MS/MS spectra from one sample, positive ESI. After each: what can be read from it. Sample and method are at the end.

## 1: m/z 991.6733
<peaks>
(542.3203, 999)
(184.0732, 592)
(483.2451, 365)
(104.1060, 282) C5H14NO+
(543.3232, 280)
(496.3392, 234)
(484.2504, 103)
(476.2766, 91)
(520.3312, 73)
(497.3428, 72)
(601.3743, 71)
(518.3289, 60)
(542.1990, 53)
(544.3385, 50)
(313.2719, 44) C19H37O3+
</peaks>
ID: Composition C48H101N2O14P2+; not identified further. Class: Glycerophospholipids. Confidence 0.96. Elutes at 5.9 min.

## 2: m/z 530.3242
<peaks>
(473.2632, 999) C24H42O7P+ (loss of C3H7N)
(104.1062, 314) C5H14NO+
(146.9811, 225)
(327.2884, 213) C20H39O3+
(184.0739, 189)
(474.2661, 124)
(389.3027, 122) C25H41O3+ (loss of C2H8NO4P)
(390.3082, 44)
(358.3095, 41) C24H40NO+ (loss of C3H9O6P)
</peaks>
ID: Composition C27H49NO7P+; not identified further. Class: Glycerophospholipids. This scan alone may not settle the call. Confidence 0.97. Elutes at 6.1 min.

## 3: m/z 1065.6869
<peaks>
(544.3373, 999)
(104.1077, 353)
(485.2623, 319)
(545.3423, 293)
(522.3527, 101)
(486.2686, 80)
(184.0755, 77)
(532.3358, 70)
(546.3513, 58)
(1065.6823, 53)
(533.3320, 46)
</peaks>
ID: Composition C52H104N2NaO14P2+; not identified further. Much of the strong signal is not assigned to this ion. Elutes at 6.1 min.

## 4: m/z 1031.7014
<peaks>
(510.3535, 999)
(522.3521, 787)
(184.0721, 513)
(104.1069, 321) C5H14NO+
(511.3577, 301)
(523.3549, 243)
(532.3381, 124)
(1031.7153, 98)
(492.3464, 56)
(524.3631, 56)
(512.3649, 54)
(544.3317, 52)
(533.3429, 41)
</peaks>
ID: Tentative composition C49H106N2NaO14P2+. This ion alone may not settle the call. Confidence 0.70. Elutes at 6.2 min.

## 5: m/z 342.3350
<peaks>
(283.2610, 999) C18H35O2+ (loss of C3H9N)
(327.0779, 417)
(284.2657, 189)
(233.0365, 92)
(153.0696, 70)
(328.0764, 44)
(342.3366, 44) C21H44NO2+ (precursor)
</peaks>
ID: Tentatively hexadecanoylcholine, CCCCCCCCCCCCCCCC(=O)OCC[N+](C)(C)C or a related isomer (C21H44NO2, [M]+). Confidence 0.70. Elutes at 6.2 min.
Chance of each structure for C21H44NO2 [M]+: hexadecanoylcholine, CCCCCCCCCCCCCCCC(=O)OCC[N+](C)(C)C (0.70); other (0.30)

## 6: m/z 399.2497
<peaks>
(199.0727, 999)
(98.9842, 336) H4O4P+
(143.0080, 306)
(299.1647, 195)
(397.3090, 118)
(341.0900, 114)
(184.0689, 105)
(124.9992, 96) C2H6O4P+
(145.1038, 93)
(399.2445, 82) C18H40O7P+ (precursor)
(337.2025, 80)
(339.2125, 71)
(215.1794, 61) C16H23+ (loss of C2H17O7P)
(161.1353, 53)
(109.0712, 53)
(199.1512, 52)
(243.1030, 49)
(227.1523, 48)
</peaks>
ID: [M+H]+ of C18H39O7P; best candidate, uncertain: Tri(butoxyethyl)phosphate, CCCCOCCOP(=O)(OCCOCCCC)OCCOCCCC. Class: Organic phosphoric acids and derivatives. Confidence 0.58. Elutes at 6.2 min.
Chance of each structure for C18H39O7P [M+H]+: Tri(butoxyethyl)phosphate, CCCCOCCOP(=O)(OCCOCCCC)OCCOCCCC (0.73); tris[1-(2-methylpropoxy)ethyl] phosphate, CC(C)COC(C)OP(=O)(OC(C)OCC(C)C)OC(C)OCC(C)C (0.12); other (0.15)

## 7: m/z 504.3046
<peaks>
(341.3043, 999) C21H41O3+ (loss of C2H7NNaO4P)
(120.9661, 370)
(342.3066, 226)
(164.0087, 214)
(461.2647, 171) C21H43NaO7P+ (loss of C2H5N)
(184.0729, 116)
(195.0054, 90)
(285.2814, 54)
(504.3084, 51) C23H48NNaO7P+ (precursor)
(267.2625, 42)
(462.2707, 40)
</peaks>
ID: Likely the lipid LPE 18:0 (C23H48NO7P, [M+Na]+). Confidence 0.75. Elutes at 6.3 min.

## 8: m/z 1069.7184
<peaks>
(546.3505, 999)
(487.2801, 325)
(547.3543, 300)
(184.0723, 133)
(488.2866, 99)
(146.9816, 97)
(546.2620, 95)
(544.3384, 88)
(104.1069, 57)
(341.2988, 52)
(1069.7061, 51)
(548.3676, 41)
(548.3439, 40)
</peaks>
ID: Composition C52H108N2NaO14P2+; not identified further. Much of the strong signal is not assigned to this ion. Elutes at 6.3 min.

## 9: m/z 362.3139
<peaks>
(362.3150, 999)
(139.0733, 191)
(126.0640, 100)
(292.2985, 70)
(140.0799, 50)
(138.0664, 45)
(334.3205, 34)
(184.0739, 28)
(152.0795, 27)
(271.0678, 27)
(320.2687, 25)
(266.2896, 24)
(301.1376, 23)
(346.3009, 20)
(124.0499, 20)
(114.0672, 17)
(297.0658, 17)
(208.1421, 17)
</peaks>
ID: Precursor loses CO to 334.3205, C3H6 to 320.2687. No confident formula. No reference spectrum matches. Elutes at 6.3 min.

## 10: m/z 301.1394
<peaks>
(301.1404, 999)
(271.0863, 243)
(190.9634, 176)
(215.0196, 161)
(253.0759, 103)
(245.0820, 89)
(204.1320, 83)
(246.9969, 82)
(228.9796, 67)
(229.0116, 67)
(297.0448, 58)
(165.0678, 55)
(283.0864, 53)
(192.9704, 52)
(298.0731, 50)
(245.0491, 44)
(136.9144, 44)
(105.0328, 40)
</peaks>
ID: Tentative composition C16H22NaO4+. This scan alone may not settle the call. Elutes at 6.4 min.

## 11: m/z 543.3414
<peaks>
(487.2770, 999) C20H44N2O9P+ (loss of C4H8)
(104.1071, 292) C5H14NO+
(146.9820, 139)
(341.3047, 108)
(488.2822, 90)
</peaks>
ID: A weak lead: LPS 18:0, C24H48NO9P, [M+NH4]+. This ion alone may not settle the call. Confidence 0.53. Elutes at 6.5 min.

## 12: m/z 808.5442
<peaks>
(184.0727, 999) C5H15NO4P+
(546.3533, 161) C28H53NO7P+
(749.5198, 121)
(146.9815, 112)
(625.5179, 77)
(750.5145, 72)
(806.5643, 67)
(626.5146, 61)
(487.2766, 60)
(104.1094, 51)
(142.9419, 49)
(603.5325, 41) C39H71O4+
</peaks>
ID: Likely formula C45H78NO9P ([M+H]+, ion C45H79NO9P+). Class: Glycerophospholipids. Confidence 0.76. Elutes at 6.5 min.

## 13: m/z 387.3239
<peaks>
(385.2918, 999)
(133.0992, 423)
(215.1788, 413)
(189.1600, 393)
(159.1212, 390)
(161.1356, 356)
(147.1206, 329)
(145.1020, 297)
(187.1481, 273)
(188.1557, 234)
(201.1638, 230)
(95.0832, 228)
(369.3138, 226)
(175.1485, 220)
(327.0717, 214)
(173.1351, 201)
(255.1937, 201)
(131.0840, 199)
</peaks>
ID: Composition C26H43O2+; not identified further. This scan alone may not settle the call. Much of the strong signal is not assigned to this ion. Elutes at 6.6 min.

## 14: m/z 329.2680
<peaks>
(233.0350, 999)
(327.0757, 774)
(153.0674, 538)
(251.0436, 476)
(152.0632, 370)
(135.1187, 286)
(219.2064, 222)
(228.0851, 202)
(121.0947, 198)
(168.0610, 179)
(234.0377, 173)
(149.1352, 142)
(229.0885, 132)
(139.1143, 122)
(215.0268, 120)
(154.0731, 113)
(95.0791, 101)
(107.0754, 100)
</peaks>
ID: Tentative composition C19H37O4+. This scan alone may not settle the call. Much of the strong signal is not assigned to this ion. Elutes at 6.7 min.

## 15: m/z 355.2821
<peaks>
(355.2807, 999) C21H39O4+ (precursor)
(109.1008, 857) C8H13+
(263.2360, 797) C18H31O+ (loss of C3H8O3)
(245.2240, 614) C18H29+ (loss of C3H10O4)
(95.0851, 584) C7H11+
(121.0997, 460) C9H13+
(161.1317, 411) C12H17+ (loss of C9H22O4)
(133.0983, 354)
(119.0851, 341) C9H11+
(147.1148, 337) C11H15+
(123.1170, 318) C9H15+
(137.1328, 279) C10H17+
(149.1320, 269) C11H17+
(175.1476, 269) C13H19+ (loss of C8H20O4)
(135.1157, 240) C10H15+
(163.1494, 239)
(337.2732, 208) C21H37O3+ (loss of H2O)
(105.0686, 195) C8H9+
</peaks>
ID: Likely formula C21H38O4 ([M+H]+, ion C21H39O4+). Confidence 0.91. Elutes at 6.9 min.

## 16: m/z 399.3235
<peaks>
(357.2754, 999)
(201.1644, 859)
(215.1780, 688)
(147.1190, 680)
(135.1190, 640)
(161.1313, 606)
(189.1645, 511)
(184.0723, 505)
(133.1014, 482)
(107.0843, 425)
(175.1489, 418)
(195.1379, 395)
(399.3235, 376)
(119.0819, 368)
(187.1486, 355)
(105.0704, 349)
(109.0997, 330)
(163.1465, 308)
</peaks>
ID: Precursor loses C3H6 to 357.2754. By mass alone: 133.1014 C10H13+, 105.0704 C8H9+. Formula candidates: C22H43N2O4+ 0.10. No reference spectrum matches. Elutes at 7.0 min.

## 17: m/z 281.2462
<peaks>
(149.0239, 999)
(133.1003, 597) C10H13+ (loss of C8H20O2)
(119.0864, 503) C9H11+ (loss of C9H22O2)
(147.1166, 456) C11H15+ (loss of C7H18O2)
(109.1002, 413) C8H13+ (loss of C10H20O2)
(105.0698, 403) C8H9+ (loss of C10H24O2)
(95.0847, 377) C7H11+ (loss of C11H22O2)
(121.1015, 326) C9H13+ (loss of C9H20O2)
(107.0842, 322) C8H11+ (loss of C10H22O2)
(161.1327, 235)
(175.1456, 226)
(245.2247, 220) C18H29+ (loss of 2 H2O)
(123.1146, 190)
(135.1145, 184)
(149.1324, 176) C11H17+ (loss of C7H16O2)
(189.1656, 174)
(97.0985, 162)
(150.0260, 161)
</peaks>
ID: Likely formula C18H32O2 ([M+H]+, ion C18H33O2+). Class: Fatty Acyls. Confidence 0.73. Elutes at 7.3 min.

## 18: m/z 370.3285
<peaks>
(132.1008, 999) C6H14NO2+
(109.0938, 128)
(311.2924, 108) C20H39O2+ (loss of C2H5NO)
(184.0762, 76)
(283.2658, 71)
(95.0935, 69)
(301.2065, 65)
(191.1556, 60)
(324.2952, 50)
(121.1058, 48)
(312.2872, 48) C19H38NO2+ (loss of C3H6O)
(331.2434, 48)
(133.0934, 47)
(132.0604, 45)
</peaks>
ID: Tentative composition C22H44NO3+. This scan alone may not settle the call. Confidence 0.81. Elutes at 7.5 min.

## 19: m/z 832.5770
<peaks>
(184.0732, 999) C5H15NO4P+
(146.9822, 514) C4H4O4P+
(649.5159, 163)
(647.4965, 161)
(832.5748, 130)
(773.5086, 129) C45H74O8P+ (loss of C3H9N)
(648.4946, 115)
(650.5168, 105)
(771.4999, 95)
(185.0806, 82) C9H13O4+
(651.5325, 75)
(627.5260, 72)
(651.4940, 67)
(775.5122, 67)
(830.5689, 66)
(774.5293, 60)
(625.5233, 49)
(647.4393, 43) C38H64O6P+ (loss of C10H19NO2)
</peaks>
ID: A weak lead: PC 40:7, C48H82NO8P, [M+H]+. This scan alone may not settle the call. Confidence 0.63. Elutes at 8.0 min.

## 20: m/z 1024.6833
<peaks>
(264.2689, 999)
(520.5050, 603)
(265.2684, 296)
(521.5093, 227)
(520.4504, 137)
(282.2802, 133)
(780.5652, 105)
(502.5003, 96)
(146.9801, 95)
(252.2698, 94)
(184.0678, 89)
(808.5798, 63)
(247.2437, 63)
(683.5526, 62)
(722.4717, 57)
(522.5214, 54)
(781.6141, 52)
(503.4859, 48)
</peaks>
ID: Tentatively iGb3Cer d18:1/16:0, CCCCCCCCCCCCCC=CC(O)C(COC1OC(CO)C(OC2OC(CO)C(O)C(OC3OC(CO)C(O)C(O)C3O)C2O)C(O)C1O)NC(=O)CCCCCCCCCCCCCCC or a related isomer (C52H97NO18, [M+H]+). Much of the strong signal is not assigned to this ion. Elutes at 8.2 min.

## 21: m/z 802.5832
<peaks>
(184.0731, 999) C5H15NO4P+
(146.9825, 123) C4H4O4P+
(747.4927, 111)
(623.4996, 109)
(800.5217, 71)
(185.0779, 69)
(802.5892, 53) C44H85NO9P+ (precursor)
</peaks>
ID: Likely formula C44H84NO9P ([M+H]+, ion C44H85NO9P+). Class: Glycerophospholipids. Confidence 0.85. Elutes at 8.3 min.

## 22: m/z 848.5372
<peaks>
(146.9806, 999) C2H5NaO4P+
(184.0723, 755)
(780.5404, 450)
(721.4814, 433)
(597.4841, 320)
(781.5576, 270)
(782.5621, 228)
(598.4848, 135)
(722.4838, 122)
(663.5084, 120)
(667.4717, 114)
(599.5077, 114) C34H73NaO4P+
(781.4819, 98)
(783.5755, 97)
(185.0710, 96)
(723.4604, 95)
(575.5041, 90)
(721.3622, 88)
</peaks>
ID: Tentative composition C45H80NNaO10P+. This ion alone may not settle the call. Confidence 0.50. Elutes at 8.4 min.

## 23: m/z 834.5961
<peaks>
(184.0732, 999)
(146.9808, 486)
(651.5291, 130)
(649.5170, 78)
(834.5945, 72)
(775.5251, 62) C45H76O8P+ (loss of C3H9N)
(773.5208, 60)
(832.5878, 57)
(652.5426, 44)
(185.0788, 42)
(650.5020, 41)
(776.5157, 40) C44H75NO8P+ (loss of C4H10)
(627.5295, 40)
</peaks>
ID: Likely formula C48H84NO8P ([M+H]+, ion C48H85NO8P+). Class: Glycerophospholipids. Confidence 0.84. Elutes at 8.5 min.

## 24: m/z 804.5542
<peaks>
(184.0726, 999) C5H15NO4P+
(146.9810, 400)
(625.5145, 168)
(623.4980, 158)
(749.5094, 107) C43H74O8P+ (loss of C3H5N)
(747.4932, 96) C43H72O8P+ (loss of C3H7N)
(603.5297, 66)
(624.5014, 58)
(601.5134, 57)
(185.0763, 57)
(617.4521, 41) C34H66O7P+ (loss of C12H13NO)
(748.4963, 40)
</peaks>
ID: Likely formula C46H78NO8P ([M+H]+, ion C46H79NO8P+). Class: Glycerophospholipids. This scan alone may not settle the call. Confidence 0.72. Elutes at 8.5 min.

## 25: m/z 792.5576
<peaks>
(184.0729, 999) C5H15NO4P+
(146.9819, 205)
(737.5067, 140) C42H74O8P+ (loss of C3H5N)
(613.5156, 118) C40H69O4+ (loss of C5H10NO4P)
(185.0752, 113)
(776.5243, 55) C44H75NO8P+ (loss of CH4)
(788.6112, 53)
(780.5512, 48)
(743.4719, 44)
(789.6161, 44)
(591.5328, 43) C38H71O4+
</peaks>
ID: Tentative composition C45H79NO8P+. Elutes at 8.6 min.

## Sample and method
Source given for the study: animalia
Instrument: maXis
Preparation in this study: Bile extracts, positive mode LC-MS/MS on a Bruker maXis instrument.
Material: bile
Method: positive mode LC-MS/MS, maXis
Study: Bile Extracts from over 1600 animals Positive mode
